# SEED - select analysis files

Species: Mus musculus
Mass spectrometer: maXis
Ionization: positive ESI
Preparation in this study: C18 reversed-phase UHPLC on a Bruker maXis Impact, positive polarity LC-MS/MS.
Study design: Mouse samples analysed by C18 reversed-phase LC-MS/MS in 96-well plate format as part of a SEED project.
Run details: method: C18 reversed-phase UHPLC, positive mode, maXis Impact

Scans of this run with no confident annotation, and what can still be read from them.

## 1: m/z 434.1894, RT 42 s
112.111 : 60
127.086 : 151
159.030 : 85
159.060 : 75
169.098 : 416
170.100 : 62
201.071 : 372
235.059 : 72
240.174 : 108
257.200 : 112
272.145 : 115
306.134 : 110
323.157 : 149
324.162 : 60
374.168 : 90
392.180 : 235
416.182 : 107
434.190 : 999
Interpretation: C17H32N5O4S2+; most likely C17H31N5O4S2 as [M+H]+. No structure assigned.
Fragment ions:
- m/z 434.190 precursor
- m/z 416.182 C17H30N5O3S2+ loss of H2O
- m/z 392.180 C15H30N5O3S2+ loss of C2H2O
- m/z 374.168 C15H28N5O2S2+ loss of C2H4O2
- m/z 306.134 C12H24N3O2S2+
- m/z 272.145 C12H22N3O2S+
- m/z 169.098 C8H13N2O2+
- m/z 159.060 C6H11N2OS+

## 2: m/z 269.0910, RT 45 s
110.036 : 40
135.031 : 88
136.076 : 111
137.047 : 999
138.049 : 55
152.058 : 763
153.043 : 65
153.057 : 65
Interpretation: Likely Inosine, O=c1nc[nH]c2c1ncn2C1OC(CO)C(O)C1O (C10H12N4O5, [M+H]+). Likely class: Purine nucleosides.
Fragment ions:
- m/z 153.043 C5H5N4O2+
- m/z 137.047 C5H5N4O+ (piece *n1cnc2c(=O)nc[nH]c21)
- m/z 136.076 C8H10NO+
- m/z 135.031 C5H3N4O+ (piece *n1cnc2c(=O)nc[nH]c21)
- m/z 110.036 C4H4N3O+
Chance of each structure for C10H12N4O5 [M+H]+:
- Inosine, O=c1nc[nH]c2c1ncn2C1OC(CO)C(O)C1O (0.80)
- Allopurinol riboside, OCC1OC(n2ncc3c(O)ncnc32)C(O)C1O (0.04)
- none of these (0.16)

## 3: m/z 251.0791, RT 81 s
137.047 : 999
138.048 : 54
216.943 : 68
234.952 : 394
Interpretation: Tentative composition C10H11N4O4+.
Fragment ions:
- m/z 137.047 C5H5N4O+
Chance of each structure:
- O=c1[nH]cnc2c1ncn2C1C=C(O)C(CO)O1 as [M+H]+ (in silico) (0.10)
- Inosine, O=c1nc[nH]c2c1ncn2C1OC(CO)C(O)C1O as [M+H-H2O]+ (0.07)
- O=c1[nH]cnc2c1ncn2C1OC(CO)=CC1O as [M+H]+ (0.07)
- none of these (0.76)

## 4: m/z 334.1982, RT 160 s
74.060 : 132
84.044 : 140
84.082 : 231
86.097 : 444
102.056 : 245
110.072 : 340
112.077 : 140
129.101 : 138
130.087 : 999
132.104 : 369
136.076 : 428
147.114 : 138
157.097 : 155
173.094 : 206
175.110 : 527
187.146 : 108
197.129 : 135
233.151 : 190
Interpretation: Tentative composition C14H28N3O6+. This ion alone may not settle the call.
Fragment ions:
- m/z 233.151 C10H21N2O4+
- m/z 197.129 C10H17N2O2+
- m/z 187.146 C9H19N2O2+
- m/z 175.110 C7H15N2O3+
- m/z 173.094 C7H13N2O3+
- m/z 157.097 C7H13N2O2+
- m/z 147.114 C6H15N2O2+
- m/z 136.076 C8H10NO+
- m/z 132.104 C6H14NO2+
- m/z 130.087 C6H12NO2+
- m/z 112.077 C6H10NO+
- m/z 110.072 C5H8N3+
- m/z 102.056 C4H8NO2+
- m/z 86.097 C5H12N+
- m/z 84.082 C5H10N+
- m/z 84.044 C4H6NO+
- m/z 74.060 C3H8NO+

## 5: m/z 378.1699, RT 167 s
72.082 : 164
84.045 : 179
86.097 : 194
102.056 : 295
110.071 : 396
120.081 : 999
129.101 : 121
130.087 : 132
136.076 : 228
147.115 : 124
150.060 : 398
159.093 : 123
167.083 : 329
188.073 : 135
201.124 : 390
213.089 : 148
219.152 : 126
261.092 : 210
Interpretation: By mass alone: 102.056 C4H8NO2+, 86.097 C5H12N+, 84.045 C4H6NO+, 72.082 C4H10N+. Commonly read as 86.097 (leucine or isoleucine immonium), 84.045 (glutamate or glutamine fragment), though other structures fit.

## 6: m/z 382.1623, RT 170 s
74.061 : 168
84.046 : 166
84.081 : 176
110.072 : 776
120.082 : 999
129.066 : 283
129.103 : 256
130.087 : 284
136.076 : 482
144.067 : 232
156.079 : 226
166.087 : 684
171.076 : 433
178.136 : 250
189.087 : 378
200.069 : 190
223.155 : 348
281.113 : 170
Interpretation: [M+H]+ of C17H23N3O7; a weak lead is Asp-Thr-Phe, CC(O)C(NC(=O)C(N)CC(=O)O)C(=O)NC(Cc1ccccc1)C(=O)O or something close to it.
Fragment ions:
- m/z 281.113 C13H17N2O5+
- m/z 189.087 C7H13N2O4+
- m/z 171.076 C7H11N2O3+
- m/z 166.087 C9H12NO2+
- m/z 144.067 C6H10NO3+
- m/z 136.076 C8H10NO+
- m/z 130.087 C6H12NO2+
- m/z 129.103 C6H13N2O+
- m/z 129.066 C5H9N2O2+
- m/z 120.082 C8H10N+
- m/z 110.072 C5H8N3+
- m/z 84.081 C5H10N+
- m/z 84.046 C4H6NO+
- m/z 74.061 C3H8NO+
Chance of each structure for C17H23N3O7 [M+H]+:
- Thr-Asp-Phe, CC(O)C(N)C(=O)NC(CC(=O)O)C(=O)NC(Cc1ccccc1)C(=O)O (0.30)
- Asp-Thr-Phe, CC(O)C(NC(=O)C(N)CC(=O)O)C(=O)NC(Cc1ccccc1)C(=O)O (0.03)
- none of these (0.67)

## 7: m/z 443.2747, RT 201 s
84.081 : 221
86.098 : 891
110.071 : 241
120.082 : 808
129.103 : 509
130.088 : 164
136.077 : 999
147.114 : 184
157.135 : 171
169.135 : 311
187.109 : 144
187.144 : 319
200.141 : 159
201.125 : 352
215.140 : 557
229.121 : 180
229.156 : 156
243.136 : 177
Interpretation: Tentative composition C25H36N3O4+. What was isolated is the M+1 isotope of that ion.

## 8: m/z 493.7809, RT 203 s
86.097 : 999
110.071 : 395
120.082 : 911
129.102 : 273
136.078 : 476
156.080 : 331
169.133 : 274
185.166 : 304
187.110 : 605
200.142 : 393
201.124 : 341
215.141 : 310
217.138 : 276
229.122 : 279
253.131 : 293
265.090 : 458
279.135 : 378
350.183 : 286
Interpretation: By mass alone: 136.078 C8H10NO+, 120.082 C8H10N+, 86.097 C5H12N+. Commonly read as 136.078 (tyrosine immonium), 120.082 (phenylalanine immonium), 86.097 (leucine or isoleucine immonium), though other structures fit.
